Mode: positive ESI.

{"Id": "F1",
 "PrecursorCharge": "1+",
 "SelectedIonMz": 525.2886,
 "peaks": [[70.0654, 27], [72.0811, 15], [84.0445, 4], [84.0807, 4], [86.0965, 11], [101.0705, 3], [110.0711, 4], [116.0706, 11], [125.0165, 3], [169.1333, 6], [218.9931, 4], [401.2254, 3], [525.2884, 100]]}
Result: Low-mass fragments fit 169.1333 C9H17N2O+, 116.0706 C5H10NO2+, 110.0711 C5H8N3+, 86.0965 C5H12N+, 84.0807 C5H10N+, 84.0445 C4H6NO+, 72.0811 C4H10N+, 70.0654 C4H8N+. Possible markers: 86.0965 (leucine or isoleucine immonium), 70.0654 (proline immonium). No formula scored well. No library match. Observed at 2.9 min.

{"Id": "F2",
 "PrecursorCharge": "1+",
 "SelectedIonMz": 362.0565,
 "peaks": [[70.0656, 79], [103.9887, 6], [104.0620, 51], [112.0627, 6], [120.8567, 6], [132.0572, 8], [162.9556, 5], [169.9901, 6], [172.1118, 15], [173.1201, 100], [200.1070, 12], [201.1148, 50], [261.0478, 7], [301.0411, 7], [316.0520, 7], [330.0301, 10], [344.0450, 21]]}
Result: Mass differences fit H2O to 344.0450. Low-mass fragments fit 70.0656 C4H8N+. Possible markers: 70.0656 (proline immonium). Tentative formulas, best first: C15H18Cl2NO5+ (score 0.18, explains 78%). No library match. Observed at 2.9 min.

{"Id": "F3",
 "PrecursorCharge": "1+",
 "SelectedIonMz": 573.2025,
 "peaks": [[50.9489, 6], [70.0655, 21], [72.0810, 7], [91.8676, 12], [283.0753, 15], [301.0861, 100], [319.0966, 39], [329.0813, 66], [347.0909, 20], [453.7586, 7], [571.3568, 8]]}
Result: Low-mass fragments fit 72.0810 C4H10N+, 70.0655 C4H8N+. Possible markers: 70.0655 (proline immonium). Tentative formulas, best first: C35H29N2O6+ (score 0.35, explains 78%). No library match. Observed at 2.9 min.

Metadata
Sample origin: Pseudomonas psychrophila
Acquired on: Q Exactive
Preparation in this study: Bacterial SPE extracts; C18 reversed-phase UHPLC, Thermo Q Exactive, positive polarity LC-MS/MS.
Sample: method: C18 RP, positive, Q Exactive
Title: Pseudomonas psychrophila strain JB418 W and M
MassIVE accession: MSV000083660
